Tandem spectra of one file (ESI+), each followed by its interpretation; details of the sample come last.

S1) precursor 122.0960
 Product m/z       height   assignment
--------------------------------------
      79.050          156
      99.943           59
     105.069          999 C8H9+ (NH3 lost)
     106.073          139
     122.093          235
Which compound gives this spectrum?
Ion formula probably C8H12N+. A better scan would help confirm this. RT = 3.1 min

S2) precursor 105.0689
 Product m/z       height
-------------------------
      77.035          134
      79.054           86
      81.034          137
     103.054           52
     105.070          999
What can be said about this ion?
Ion formula probably C8H9+. A better scan would help confirm this. RT = 3.1 min

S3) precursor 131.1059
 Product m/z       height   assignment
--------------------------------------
      75.044          177 C3H7O2+ (C4H8 lost)
      75.945            7
      78.997           19
      83.046           68
      83.084           84 C6H11+ (CH4O2 lost)
      86.095           20
      87.045           17
      89.059          677
      90.062           34
      95.085           57 C7H11+ (2 H2O lost)
      96.091           17
      97.011           20
     101.061           30
     103.073           85
     107.070           51
     108.077           17
     113.097           21
     113.963           64
     131.106          999 C7H15O2+ precursor
Which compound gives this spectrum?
C7H15O2+; most likely C7H14O2 as [M+H]+. No structure assigned. Class: Fatty Acyls. A better scan would help confirm this. RT = 3.2 min.
Ranked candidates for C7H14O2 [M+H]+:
Heptanoate, CCCCCCC(=O)O 0.32
2-methylhexanoic acid, CCCCC(C)C(=O)O 0.05
5-methylhexanoic acid, CC(C)CCCC(=O)O 0.04
CCCC(C)CC(=O)O 0.04
Methyl hexanoate, CCCCCC(=O)OC 0.03
none of these 0.52

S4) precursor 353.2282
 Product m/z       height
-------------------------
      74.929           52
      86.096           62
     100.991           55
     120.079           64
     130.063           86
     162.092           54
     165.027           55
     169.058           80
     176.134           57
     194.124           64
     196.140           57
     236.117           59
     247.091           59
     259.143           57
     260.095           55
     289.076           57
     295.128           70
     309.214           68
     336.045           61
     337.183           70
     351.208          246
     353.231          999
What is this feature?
By mass alone: 86.096 C5H12N+. No confident formula. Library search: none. RT = 3.2 min

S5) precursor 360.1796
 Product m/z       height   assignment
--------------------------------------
     103.038          245    C4H7O3+
     128.062          140    C10H8+•
     129.067          134
     130.064          142     C9H8N+
     155.074          245
     156.080          600   C11H10N+
     165.068          171
     167.074          324   C12H9N+•
     168.086          166  C5H14NO5+
     170.092          226
     214.089          223
     224.140          147 C13H20O3+•
     258.149          388 C16H20NO2+
     270.148          736 C17H20NO2+ (C3H6O3 lost)
     271.149          204
     282.149          438 C18H20NO2+ (C2H6O3 lost)
     296.167          305
     300.156          815
     314.179          265
     324.159          239 C20H22NO3+ (2 H2O lost)
     342.162          162
     360.180          999
Identity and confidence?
C20H26NO5+; most likely C20H25NO5 as [M+H]+. No structure assigned. RT = 3.2 min

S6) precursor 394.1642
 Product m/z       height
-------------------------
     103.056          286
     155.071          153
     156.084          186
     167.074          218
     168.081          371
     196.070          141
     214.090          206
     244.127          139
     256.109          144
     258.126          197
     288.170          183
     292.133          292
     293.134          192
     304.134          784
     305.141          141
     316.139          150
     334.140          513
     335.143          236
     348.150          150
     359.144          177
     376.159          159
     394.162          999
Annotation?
Ion formula probably C23H24NO5+. A better scan would help confirm this. RT = 3.2 min

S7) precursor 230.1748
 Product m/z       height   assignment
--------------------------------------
      83.037           67
      86.097          468    C5H12N+
      99.082          109
     100.993           58
     103.050           80
     132.102          999 C6H14NO2+ (C6H10O lost)
     137.097           83 C9H13O+ (C3H11NO2 lost)
     152.013           74
     181.095          122
     186.080           64
     187.063           58
     194.103          106
     209.093           51
     214.110           58
     224.083           77
     230.175          118 C12H24NO3+ precursor
Identity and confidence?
C12H24NO3+; most likely C12H23NO3 as [M+H]+. No structure assigned. Class: Carboxylic acids and derivatives. A better scan would help confirm this. RT = 3.2 min

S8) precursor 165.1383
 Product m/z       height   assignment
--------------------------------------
      82.040           79
      82.064          357 C5H8N+ (C5H9N lost)
      83.068           76
      84.088           62
      84.959          299
      96.080          480 C6H10N+ (C4H7N lost)
     111.115          480
     112.119          146
     113.051          103
     122.077           67
     123.091          155 C7H11N2+ (C3H6 lost)
     130.064           67
     138.127          999 C9H16N+ (HCN lost)
     139.135           82
     141.070          146
     143.073           67
     144.009           88
     148.109           56
     156.039           62
     157.031           62
     159.084           91
     165.138          674 C10H17N2+ precursor
Which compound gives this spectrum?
C10H17N2+; most likely C10H16N2 as [M+H]+. No structure assigned. A better scan would help confirm this. RT = 3.3 min

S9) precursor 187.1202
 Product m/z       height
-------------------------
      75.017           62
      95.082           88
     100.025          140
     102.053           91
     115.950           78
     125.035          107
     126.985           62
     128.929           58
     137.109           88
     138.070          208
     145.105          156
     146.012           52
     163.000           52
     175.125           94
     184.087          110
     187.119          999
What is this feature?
Ion formula probably C10H16N2Na+. This ion alone may not settle the call. RT = 3.3 min

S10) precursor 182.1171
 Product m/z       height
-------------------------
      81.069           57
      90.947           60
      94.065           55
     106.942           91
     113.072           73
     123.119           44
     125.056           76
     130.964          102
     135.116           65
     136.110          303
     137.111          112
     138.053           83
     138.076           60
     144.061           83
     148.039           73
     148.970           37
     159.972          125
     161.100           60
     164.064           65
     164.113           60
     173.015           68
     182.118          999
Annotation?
C10H16NO2+; most likely C10H15NO2 as [M+H]+. No structure assigned. RT = 3.3 min

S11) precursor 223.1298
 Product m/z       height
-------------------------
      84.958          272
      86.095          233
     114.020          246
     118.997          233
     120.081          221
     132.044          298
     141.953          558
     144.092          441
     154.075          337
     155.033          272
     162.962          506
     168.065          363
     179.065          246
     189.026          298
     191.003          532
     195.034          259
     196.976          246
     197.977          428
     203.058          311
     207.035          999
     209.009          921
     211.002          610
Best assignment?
By mass alone: 86.095 C5H12N+. No confident formula. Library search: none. RT = 3.3 min

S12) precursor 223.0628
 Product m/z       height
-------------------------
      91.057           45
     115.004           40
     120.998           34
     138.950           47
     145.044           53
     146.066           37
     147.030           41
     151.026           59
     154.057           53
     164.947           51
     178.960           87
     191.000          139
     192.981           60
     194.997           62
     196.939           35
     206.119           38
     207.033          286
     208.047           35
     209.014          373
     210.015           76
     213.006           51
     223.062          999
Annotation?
Likely siloxane background ion. A better scan would help confirm this. RT = 3.3 min

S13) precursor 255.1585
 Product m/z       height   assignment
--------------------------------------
     109.102          293     C8H13+
     111.080           78    C7H11O+
     120.980           83
     125.089          170
     133.116          102
     135.082           78
     135.116          145    C10H15+
     139.073          162
     140.066           75
     153.987           78
     159.008           78
     163.081          118
     172.001          110
     175.155          108
     191.153           75
     195.137          999 C12H19O2+ (C2H4O2 lost)
     196.146          215
     209.105          105
     209.154           81 C13H21O2+ (CH2O2 lost)
     229.047           73
     231.000           78
     241.065           73
What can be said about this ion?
Ion formula probably C14H23O4+. RT = 3.4 min

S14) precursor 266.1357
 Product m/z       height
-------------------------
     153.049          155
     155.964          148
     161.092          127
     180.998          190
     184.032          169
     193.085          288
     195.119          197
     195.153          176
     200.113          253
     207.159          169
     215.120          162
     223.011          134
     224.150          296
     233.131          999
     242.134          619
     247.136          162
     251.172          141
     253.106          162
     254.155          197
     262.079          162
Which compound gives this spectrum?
Ion formula C12H21NNaO4+; adduct and structure open. This ion alone may not settle the call. Some main peaks are unassigned, so the spectrum may be mixed. RT = 3.4 min

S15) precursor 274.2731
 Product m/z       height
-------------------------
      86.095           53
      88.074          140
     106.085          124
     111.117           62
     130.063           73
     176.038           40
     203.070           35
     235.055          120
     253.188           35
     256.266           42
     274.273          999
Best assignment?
Ion formula C16H36NO2+; adduct and structure open. RT = 3.4 min

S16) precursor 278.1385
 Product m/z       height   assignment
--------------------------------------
      84.075           90
      86.070           83
     101.026           57
     120.079          999    C8H10N+
     121.086          106   C5H13O3+
     132.103           79
     140.984           75
     142.014           98
     166.085           98  C9H12NO2+
     167.093          113 C9H13NO2+•
     175.077           79
     195.053           68
     196.080           94
     200.027           68
     203.018           64
     204.141           94
     210.001          102
     221.015          106
     221.185           72
     225.094          124
     232.130           60
     251.093          128
What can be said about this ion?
C15H20NO4+; most likely C15H19NO4 as [M+H]+. No structure assigned. Class: Carboxylic acids and derivatives. RT = 3.4 min

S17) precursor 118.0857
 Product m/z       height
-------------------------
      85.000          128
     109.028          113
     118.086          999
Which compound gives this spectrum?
Ion formula probably C5H12NO2+. A better scan would help confirm this. RT = 3.5 min

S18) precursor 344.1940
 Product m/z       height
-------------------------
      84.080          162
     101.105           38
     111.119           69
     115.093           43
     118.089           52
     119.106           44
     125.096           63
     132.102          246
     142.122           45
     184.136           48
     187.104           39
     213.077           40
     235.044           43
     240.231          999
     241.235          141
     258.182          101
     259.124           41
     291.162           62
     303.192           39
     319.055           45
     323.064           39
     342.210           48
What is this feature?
By mass alone: 132.102 C6H14NO2+, 84.080 C5H10N+. No confident formula. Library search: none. RT = 3.5 min

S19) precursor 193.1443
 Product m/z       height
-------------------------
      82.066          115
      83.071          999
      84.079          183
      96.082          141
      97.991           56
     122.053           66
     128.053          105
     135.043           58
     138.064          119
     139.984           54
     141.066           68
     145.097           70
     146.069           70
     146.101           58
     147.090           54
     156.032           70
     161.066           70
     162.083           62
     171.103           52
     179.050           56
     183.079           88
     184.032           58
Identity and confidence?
Ion formula probably C10H17N4+. A better scan would help confirm this. Some main peaks are unassigned, so the spectrum may be mixed. RT = 3.5 min

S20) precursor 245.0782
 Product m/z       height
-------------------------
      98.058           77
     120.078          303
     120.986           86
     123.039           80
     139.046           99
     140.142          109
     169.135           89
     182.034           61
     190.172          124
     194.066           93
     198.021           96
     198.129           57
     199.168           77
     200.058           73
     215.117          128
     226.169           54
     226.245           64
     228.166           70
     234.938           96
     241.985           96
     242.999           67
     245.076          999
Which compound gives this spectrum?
Ion formula probably C12H14NaO4+. A better scan would help confirm this. RT = 3.5 min

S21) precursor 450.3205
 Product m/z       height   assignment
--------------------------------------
      93.071           40
     119.089           43
     135.109           30
     158.090           45
     159.119           41
     161.135           48
     162.094           35
     173.124           30
     175.109           32
     175.148           58    C13H19+
     189.126           43   C13H17O+
     201.163           68    C15H21+
     238.145           40
     252.152           31
     254.192           35
     321.257           68    C24H33+
     332.227           44
     339.261           74
     340.262           31
     414.300          999 C26H40NO3+ (2 H2O lost)
     415.305          316
     432.310          118 C26H42NO4+ (H2O lost)
Annotation?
C26H44NO5+; most likely C26H43NO5 as [M+H]+. No structure assigned. Class: Steroids and steroid derivatives. RT = 3.6 min.
Ranked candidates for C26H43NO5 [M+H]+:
glycodeoxycholic acid, CC(CCC(=O)NCC(=O)O)C1CCC2C3CCC4CC(O)CCC4(C)C3CC(O)C12C 0.30
Glycohyodeoxycholic acid, CC(CCC(=O)NCC(=O)O)C1CCC2C3CC(O)C4CC(O)CCC4(C)C3CCC12C 0.06
none of these 0.64

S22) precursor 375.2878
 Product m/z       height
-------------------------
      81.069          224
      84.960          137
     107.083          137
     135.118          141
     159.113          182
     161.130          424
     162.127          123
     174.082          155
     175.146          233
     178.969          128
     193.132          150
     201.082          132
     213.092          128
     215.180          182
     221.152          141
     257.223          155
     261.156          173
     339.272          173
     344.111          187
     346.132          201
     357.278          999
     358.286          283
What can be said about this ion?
Ion formula C24H39O3+; adduct and structure open. Some main peaks are unassigned, so the spectrum may be mixed. RT = 3.6 min

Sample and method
Study organism: Homo sapiens
Mass spectrometer: maXis
Study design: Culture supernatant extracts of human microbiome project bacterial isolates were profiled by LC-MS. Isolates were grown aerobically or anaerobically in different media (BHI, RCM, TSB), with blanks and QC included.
Setting: anaerobic
Extract: SPE, 100% methanol elution
Medium: reinforced clostridial medium
Method: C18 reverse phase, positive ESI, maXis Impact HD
Material: culture supernatant
Strain: Propionibacterium acnes HL037PA1
Dataset: HMP cultures full set
